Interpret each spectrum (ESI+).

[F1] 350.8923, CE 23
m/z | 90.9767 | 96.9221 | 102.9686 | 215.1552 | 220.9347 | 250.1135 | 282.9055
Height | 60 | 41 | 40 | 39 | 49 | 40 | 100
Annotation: Likely inorganic or metal-containing ion. Retention 1433 s.

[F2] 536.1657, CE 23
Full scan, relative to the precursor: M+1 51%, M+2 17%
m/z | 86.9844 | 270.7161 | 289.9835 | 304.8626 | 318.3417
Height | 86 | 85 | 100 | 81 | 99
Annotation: Likely siloxane background ion. A better scan would help confirm this. Retention 1415 s.

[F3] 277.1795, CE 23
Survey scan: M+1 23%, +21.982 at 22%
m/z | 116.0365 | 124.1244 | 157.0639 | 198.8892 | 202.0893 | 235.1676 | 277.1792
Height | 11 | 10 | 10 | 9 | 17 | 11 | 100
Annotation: Best ion formula, uncertain: C17H25O3+. A better scan would help confirm this. Retention 1413 s.

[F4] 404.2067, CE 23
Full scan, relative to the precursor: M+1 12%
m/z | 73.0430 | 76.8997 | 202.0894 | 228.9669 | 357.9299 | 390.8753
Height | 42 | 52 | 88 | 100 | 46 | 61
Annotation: Best ion formula, uncertain: C22H30NO6+. A better scan would help confirm this. Much of the strong signal is not assigned to this ion. Retention 1431 s.

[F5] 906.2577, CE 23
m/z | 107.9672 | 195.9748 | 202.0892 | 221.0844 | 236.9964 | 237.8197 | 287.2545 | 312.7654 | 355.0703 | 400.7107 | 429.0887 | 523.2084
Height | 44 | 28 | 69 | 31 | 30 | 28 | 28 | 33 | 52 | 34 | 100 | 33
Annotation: Likely siloxane background ion. A better scan would help confirm this. Retention 1423 s.

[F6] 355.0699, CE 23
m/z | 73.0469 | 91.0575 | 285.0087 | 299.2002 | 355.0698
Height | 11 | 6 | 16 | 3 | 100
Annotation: Likely siloxane background ion. Retention 1416 s.

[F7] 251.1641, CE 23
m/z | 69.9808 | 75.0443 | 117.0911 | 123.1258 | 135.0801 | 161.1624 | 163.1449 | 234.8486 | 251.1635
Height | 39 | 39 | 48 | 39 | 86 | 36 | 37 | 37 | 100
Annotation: Best ion formula, uncertain: C15H23O3+. Retention 1425 s.

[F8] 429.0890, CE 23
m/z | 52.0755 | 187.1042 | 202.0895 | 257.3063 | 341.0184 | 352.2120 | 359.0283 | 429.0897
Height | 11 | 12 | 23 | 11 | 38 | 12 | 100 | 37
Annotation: Likely siloxane background ion. A better scan would help confirm this. Retention 1417 s.

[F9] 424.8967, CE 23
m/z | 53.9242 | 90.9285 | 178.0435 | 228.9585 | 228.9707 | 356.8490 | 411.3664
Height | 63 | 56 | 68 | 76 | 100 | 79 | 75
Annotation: Likely inorganic or metal-containing ion. The spectrum may be mixed. Retention 1413 s.

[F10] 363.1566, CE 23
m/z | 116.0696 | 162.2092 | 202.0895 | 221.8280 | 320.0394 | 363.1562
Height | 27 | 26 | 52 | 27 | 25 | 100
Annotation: Best ion formula, uncertain: C21H24NaO4+. Another ion of the same compound would help confirm this. Much of the strong signal is not assigned to this ion. Retention 1415 s.

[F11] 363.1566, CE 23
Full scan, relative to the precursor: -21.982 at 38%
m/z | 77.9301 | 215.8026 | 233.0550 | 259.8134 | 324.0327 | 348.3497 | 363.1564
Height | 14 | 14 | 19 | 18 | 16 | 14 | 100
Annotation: Best ion formula, uncertain: C21H24NaO4+. Another ion of the same compound would help confirm this. Retention 1427 s.

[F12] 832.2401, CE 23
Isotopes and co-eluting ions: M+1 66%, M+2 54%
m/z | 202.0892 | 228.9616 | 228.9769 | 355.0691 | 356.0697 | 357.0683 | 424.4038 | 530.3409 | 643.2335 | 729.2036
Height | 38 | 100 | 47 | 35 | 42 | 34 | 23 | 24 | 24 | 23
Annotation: Likely siloxane background ion. A better scan would help confirm this. Retention 1431 s.

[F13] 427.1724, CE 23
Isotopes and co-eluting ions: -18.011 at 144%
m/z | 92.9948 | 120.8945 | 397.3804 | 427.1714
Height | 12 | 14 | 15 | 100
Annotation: Best ion formula, uncertain: C22H28NaO7+. Retention 1429 s.

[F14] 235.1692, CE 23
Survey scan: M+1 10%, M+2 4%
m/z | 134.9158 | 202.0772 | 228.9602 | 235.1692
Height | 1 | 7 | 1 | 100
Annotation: Best ion formula, uncertain: C15H23O2+. A better scan would help confirm this. Retention 1418 s.

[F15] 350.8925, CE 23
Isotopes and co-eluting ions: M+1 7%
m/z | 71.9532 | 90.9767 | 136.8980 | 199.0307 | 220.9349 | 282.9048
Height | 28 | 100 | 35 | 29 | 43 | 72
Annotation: Likely inorganic or metal-containing ion. Retention 1422 s.

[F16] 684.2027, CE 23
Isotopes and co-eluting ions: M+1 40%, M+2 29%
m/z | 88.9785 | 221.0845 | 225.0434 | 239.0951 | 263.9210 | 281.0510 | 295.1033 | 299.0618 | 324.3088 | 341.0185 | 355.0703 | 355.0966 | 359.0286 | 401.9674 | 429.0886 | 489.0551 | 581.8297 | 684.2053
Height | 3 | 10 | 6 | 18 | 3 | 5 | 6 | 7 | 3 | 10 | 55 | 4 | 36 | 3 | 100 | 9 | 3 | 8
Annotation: Likely siloxane background ion. Retention 1423 s.

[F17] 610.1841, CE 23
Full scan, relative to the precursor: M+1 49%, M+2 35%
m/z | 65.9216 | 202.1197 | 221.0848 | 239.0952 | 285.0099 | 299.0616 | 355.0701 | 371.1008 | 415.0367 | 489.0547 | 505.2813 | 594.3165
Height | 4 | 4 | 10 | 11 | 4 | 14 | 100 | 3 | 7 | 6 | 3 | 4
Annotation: Likely siloxane background ion. Retention 1432 s.

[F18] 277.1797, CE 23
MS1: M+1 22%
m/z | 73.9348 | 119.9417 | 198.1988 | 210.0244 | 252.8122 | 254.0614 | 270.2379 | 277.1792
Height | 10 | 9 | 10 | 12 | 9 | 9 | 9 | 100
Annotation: Best ion formula, uncertain: C17H25O3+. A better scan would help confirm this. Retention 1424 s.

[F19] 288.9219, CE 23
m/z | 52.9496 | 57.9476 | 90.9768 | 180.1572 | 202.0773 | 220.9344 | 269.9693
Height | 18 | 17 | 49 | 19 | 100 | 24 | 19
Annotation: Likely inorganic or metal-containing ion. A better scan would help confirm this. Retention 1420 s.

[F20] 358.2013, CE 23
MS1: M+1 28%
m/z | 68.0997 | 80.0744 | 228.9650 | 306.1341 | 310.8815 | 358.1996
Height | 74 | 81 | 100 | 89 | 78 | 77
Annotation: Best ion formula, uncertain: C21H28NO4+. Much of the strong signal is not assigned to this ion. Retention 1421 s.

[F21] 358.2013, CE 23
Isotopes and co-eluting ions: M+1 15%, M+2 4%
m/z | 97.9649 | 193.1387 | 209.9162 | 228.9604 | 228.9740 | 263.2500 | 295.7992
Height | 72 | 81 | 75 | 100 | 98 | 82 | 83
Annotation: Best ion formula, uncertain: C21H28NO4+. A better scan would help confirm this. Much of the strong signal is not assigned to this ion. Retention 1431 s.

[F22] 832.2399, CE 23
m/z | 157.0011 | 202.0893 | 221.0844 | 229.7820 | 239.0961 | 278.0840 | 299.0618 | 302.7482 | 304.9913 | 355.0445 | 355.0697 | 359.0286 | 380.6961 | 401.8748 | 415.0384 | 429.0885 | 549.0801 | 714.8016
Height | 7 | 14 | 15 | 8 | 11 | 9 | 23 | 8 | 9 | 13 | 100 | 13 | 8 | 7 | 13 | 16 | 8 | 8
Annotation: Likely siloxane background ion. Retention 1430 s.

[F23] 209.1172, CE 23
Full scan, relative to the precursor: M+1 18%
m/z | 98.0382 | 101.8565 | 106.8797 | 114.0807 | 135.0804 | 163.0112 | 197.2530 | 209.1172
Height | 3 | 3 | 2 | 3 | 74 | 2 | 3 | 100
ion | - | - | - | - | C9H11O+ (loss of C3H6O2) | - | - | C12H17O3+ (precursor)
Annotation: Best ion formula, uncertain: C12H17O3+. Retention 1425 s.
Chance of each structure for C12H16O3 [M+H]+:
ethyl 2-(4-methoxyphenyl)propanoate, CCOC(=O)C(C)c1ccc(OC)cc1, p=0.12
something else, p=0.88

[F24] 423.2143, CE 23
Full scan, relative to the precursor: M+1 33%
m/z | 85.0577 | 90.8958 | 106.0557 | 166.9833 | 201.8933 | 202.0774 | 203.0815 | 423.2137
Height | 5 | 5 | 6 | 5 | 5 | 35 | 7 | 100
ion | - | - | - | - | - | C16H10+• | - | C24H32NaO5+ (precursor)
Annotation: Best ion formula, uncertain: C24H32NaO5+. Another ion of the same compound would help confirm this. Retention 1419 s.

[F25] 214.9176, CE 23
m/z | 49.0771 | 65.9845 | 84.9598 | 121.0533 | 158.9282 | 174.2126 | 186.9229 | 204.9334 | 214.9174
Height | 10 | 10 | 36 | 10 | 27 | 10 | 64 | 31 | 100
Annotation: Likely inorganic or metal-containing ion. Retention 1433 s.

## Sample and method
Sample origin: Homo sapiens
Mass spectrometer: Thermo Orbitrap Exploris 240
Preparation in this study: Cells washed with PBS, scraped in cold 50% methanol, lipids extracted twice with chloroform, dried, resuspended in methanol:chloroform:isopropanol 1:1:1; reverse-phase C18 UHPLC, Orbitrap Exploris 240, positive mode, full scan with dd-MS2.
Sample: treatment: HCMV infection (TB40/E-GFP); time: 24 hours post infection; strain: HFF-hTERT fibroblasts; material: cultured fibroblast cells
Dataset: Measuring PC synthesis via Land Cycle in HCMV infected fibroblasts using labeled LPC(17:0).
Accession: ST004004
